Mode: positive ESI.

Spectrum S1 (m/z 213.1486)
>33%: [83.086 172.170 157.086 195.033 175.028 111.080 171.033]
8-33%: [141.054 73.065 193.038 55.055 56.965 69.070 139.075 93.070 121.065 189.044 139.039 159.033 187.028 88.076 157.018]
The ion is C12H21O3+. A better scan would help confirm this. tR 5.1 min.

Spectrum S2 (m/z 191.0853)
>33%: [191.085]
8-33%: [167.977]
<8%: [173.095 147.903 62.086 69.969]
Tentative composition C15H11+. Possibly formed in the source. tR 4.5 min.

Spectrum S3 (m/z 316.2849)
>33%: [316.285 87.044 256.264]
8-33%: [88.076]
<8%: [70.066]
Tentatively 2-[dodecyl(2-hydroxyethyl)amino]ethyl acetate, CCCCCCCCCCCCN(CCO)CCOC(C)=O or a related isomer (C18H37NO3, [M+H]+). Confidence 0.51. tR 5.4 min.
Peaks: 70.066 = C4H8N+; 87.044 = C4H7O2+; 88.076 = C4H10NO+; 256.264 = C16H34NO+ loss of C2H4O2; 316.285 = C18H38NO3+ (precursor)
Structure candidates for C18H37NO3 [M+H]+, most likely first: 2-[dodecyl(2-hydroxyethyl)amino]ethyl acetate, CCCCCCCCCCCCN(CCO)CCOC(C)=O: 0.35; something else: 0.65

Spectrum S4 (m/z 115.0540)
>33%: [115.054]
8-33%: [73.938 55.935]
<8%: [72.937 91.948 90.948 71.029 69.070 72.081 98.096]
Reads as inorganic or metal-containing ion. A better scan would help confirm this. Confidence 0.78. tR 4.4 min.

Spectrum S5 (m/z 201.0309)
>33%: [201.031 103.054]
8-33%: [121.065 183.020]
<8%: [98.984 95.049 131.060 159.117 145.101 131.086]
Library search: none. Tentative formulas, best first: C8H10O4P+ (score 0.86, explains 71%); C9H10ClO3+ (score 0.10, explains 71%). If right, neutral C8H9O4P, [M+H]+. If C8H10O4P+: peaks explained: 183.020 C8H8O3P+, 121.065 C8H9O+, 103.054 C8H7+, 98.984 H4O4P+, 95.049 C6H7O+. Neutral losses: H2O to 183.020, HPO3 to 121.065, H3PO4 to 103.054. tR 4.3 min.

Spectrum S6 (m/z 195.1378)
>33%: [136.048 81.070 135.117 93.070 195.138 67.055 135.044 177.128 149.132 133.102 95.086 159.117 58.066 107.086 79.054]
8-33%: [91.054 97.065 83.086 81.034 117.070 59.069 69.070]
The ion is C12H19O2+. Confidence 1.00. tR 4.4 min.
Peaks: 67.055 = C5H7+; 69.070 = C5H9+; 79.054 = C6H7+; 81.034 = C5H5O+; 81.070 = C6H9+; 83.086 = C6H11+; 91.054 = C7H7+; 93.070 = C7H9+; 95.086 = C7H11+; 97.065 = C6H9O+ loss of C6H10O; 107.086 = C8H11+ loss of C4H8O2; 117.070 = C9H9+ loss of C3H10O2; 133.102 = C10H13+ loss of C2H6O2; 135.117 = C10H15+ loss of C2H4O2; 149.132 = C11H17+ loss of CH2O2; 159.117 = C12H15+ loss of 2 H2O; 177.128 = C12H17O+ loss of H2O; 195.138 = C12H19O2+ (precursor)

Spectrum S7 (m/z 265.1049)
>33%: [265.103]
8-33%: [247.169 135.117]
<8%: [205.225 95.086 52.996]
Tentative composition C12H18NaO5+. A better scan would help confirm this. tR 4.8 min.

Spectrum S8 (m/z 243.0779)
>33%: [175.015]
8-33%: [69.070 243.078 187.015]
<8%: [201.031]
Likely formula C11H15O4P ([M+H]+, ion C11H16O4P+). Likely class: Organic phosphoric acids and derivatives. Confidence 0.78. tR 4.3 min.
Peaks: 69.070 = C5H9+; 175.015 = C6H8O4P+ loss of C5H8; 187.015 = C7H8O4P+ loss of C4H8; 201.031 = C8H10O4P+ loss of C3H6; 243.078 = C11H16O4P+ (precursor)
Structure candidates for C11H15O4P [M+H]+, most likely first: CC1(C)COP(=O)(Oc2ccccc2)OC1: 0.49; CC1(C)CCOP(=O)(Oc2ccccc2)O1: 0.08; CC1CC(C)OP(=O)(Oc2ccccc2)O1: 0.03; something else: 0.40

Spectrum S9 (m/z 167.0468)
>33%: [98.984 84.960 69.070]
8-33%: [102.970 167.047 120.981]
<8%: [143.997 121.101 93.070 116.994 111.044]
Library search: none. No confident formula. Neutral losses: C5H8 to 98.984, H3PO4 to 69.070. Fragments with one fitting formula: 69.070 C5H9+. tR 4.6 min.

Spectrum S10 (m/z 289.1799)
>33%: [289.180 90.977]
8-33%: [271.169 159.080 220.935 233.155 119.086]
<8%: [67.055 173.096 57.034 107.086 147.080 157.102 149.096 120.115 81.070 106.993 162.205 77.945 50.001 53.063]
The ion is C18H25O3+. A better scan would help confirm this. tR 5.2 min.

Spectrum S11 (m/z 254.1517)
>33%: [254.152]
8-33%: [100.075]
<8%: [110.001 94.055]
Tentative composition C15H21NNaO+. Confidence 0.54. tR 5.2 min.
Peaks: 100.075 = C5H10NO+; 254.152 = C15H21NNaO+ (precursor)

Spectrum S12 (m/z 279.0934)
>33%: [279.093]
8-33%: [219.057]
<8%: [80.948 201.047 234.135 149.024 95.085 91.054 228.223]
Tentative composition C18H16OP+. tR 4.8 min.

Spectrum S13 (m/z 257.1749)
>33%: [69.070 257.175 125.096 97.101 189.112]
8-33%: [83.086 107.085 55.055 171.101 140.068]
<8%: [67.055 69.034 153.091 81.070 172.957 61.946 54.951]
Likely formula C14H24O4 ([M+H]+, ion C14H25O4+). Confidence 0.85. tR 4.4 min.
Peaks: 55.055 = C4H7+; 67.055 = C5H7+; 69.034 = C4H5O+; 69.070 = C5H9+; 81.070 = C6H9+; 83.086 = C6H11+; 97.101 = C7H13+; 107.085 = C8H11+; 125.096 = C8H13O+; 153.091 = C9H13O2+; 171.101 = C9H15O3+ loss of C5H10O; 189.112 = C9H17O4+ loss of C5H8; 257.175 = C14H25O4+ (precursor)
Structure candidates for C14H24O4 [M+H]+, most likely first: 1,7-dioxacyclohexadecane-8,16-dione, O=C1CCCCCCCC(=O)OCCCCCO1: 0.30; 3,3-dimethyl-1,5-dioxacyclotetradecane-6,14-dione, CC1(C)COC(=O)CCCCCCCC(=O)OC1: 0.24; something else: 0.46

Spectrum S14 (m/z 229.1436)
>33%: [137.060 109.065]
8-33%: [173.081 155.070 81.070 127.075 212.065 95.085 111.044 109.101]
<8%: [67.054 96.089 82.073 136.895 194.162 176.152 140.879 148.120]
Likely formula C12H20O4 ([M+H]+, ion C12H21O4+). Confidence 0.84. tR 4.7 min.
Peaks: 67.054 = C5H7+; 81.070 = C6H9+; 95.085 = C7H11+; 109.065 = C7H9O+; 109.101 = C8H13+; 111.044 = C6H7O2+; 127.075 = C7H11O2+; 155.070 = C8H11O3+ loss of C4H10O; 173.081 = C8H13O4+ loss of C4H8

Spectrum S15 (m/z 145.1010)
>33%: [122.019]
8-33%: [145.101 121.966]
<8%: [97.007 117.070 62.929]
The ion is C11H13+. A better scan would help confirm this. Much of the strong signal is not assigned to this ion. tR 4.3 min.

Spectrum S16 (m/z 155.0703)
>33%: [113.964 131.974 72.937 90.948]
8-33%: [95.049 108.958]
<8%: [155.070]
The ion is C8H11O3+. Much of the strong signal is not assigned to this ion. tR 5.3 min.

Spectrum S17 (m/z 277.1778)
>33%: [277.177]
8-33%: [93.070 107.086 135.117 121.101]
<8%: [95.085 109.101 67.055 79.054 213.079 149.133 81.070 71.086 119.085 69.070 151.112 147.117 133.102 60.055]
Tentative composition C15H26NaO3+. Confidence 0.67. tR 4.9 min.
Peaks: 67.055 = C5H7+; 69.070 = C5H9+; 71.086 = C5H11+; 79.054 = C6H7+; 81.070 = C6H9+; 93.070 = C7H9+; 95.085 = C7H11+; 107.086 = C8H11+; 109.101 = C8H13+; 119.085 = C9H11+; 121.101 = C9H13+; 133.102 = C10H13+; 135.117 = C10H15+; 147.117 = C11H15+; 149.133 = C11H17+; 151.112 = C10H15O+; 277.177 = C15H26NaO3+ (precursor)

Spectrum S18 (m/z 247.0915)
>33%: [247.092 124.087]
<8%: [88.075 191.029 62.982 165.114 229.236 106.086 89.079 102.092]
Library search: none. No confident formula. Fragments with one fitting formula: 124.087 C6H10N3+, 88.075 C4H10NO+. tR 4.3 min.

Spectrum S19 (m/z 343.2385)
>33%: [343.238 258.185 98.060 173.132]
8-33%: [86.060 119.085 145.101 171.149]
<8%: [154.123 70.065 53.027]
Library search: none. Tentative formulas, best first: C21H31N2O2+ (score 0.84, explains 96%). If right, neutral C21H30N2O2, [M+H]+. If C21H31N2O2+: main product ions: 258.185 C17H24NO+, 173.132 C13H17+, 171.149 C9H19N2O+, 154.123 C9H16NO+, 145.101 C11H13+, 119.085 C9H11+, 98.060 C5H8NO+, 86.060 C4H8NO+, 70.065 C4H8N+. tR 4.8 min.

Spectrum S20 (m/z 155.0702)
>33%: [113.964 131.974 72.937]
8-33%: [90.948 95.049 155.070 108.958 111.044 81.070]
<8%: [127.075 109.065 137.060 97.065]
The ion is C8H11O3+. Much of the strong signal is not assigned to this ion. tR 4.8 min.

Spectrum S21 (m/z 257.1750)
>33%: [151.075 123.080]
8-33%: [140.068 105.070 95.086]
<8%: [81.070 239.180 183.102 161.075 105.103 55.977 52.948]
Likely formula C14H24O4 ([M+H]+, ion C14H25O4+). Much of the strong signal is not assigned to this ion. tR 4.9 min.

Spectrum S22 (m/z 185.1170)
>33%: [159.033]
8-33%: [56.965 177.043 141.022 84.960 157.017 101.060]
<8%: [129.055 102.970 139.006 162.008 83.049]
Tentative composition C10H17O3+. Another ion of the same compound would help confirm this. Much of the strong signal is not assigned to this ion. tR 4.3 min.

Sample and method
Source given for the study: environmental samples
Acquired on: Q Exactive
Preparation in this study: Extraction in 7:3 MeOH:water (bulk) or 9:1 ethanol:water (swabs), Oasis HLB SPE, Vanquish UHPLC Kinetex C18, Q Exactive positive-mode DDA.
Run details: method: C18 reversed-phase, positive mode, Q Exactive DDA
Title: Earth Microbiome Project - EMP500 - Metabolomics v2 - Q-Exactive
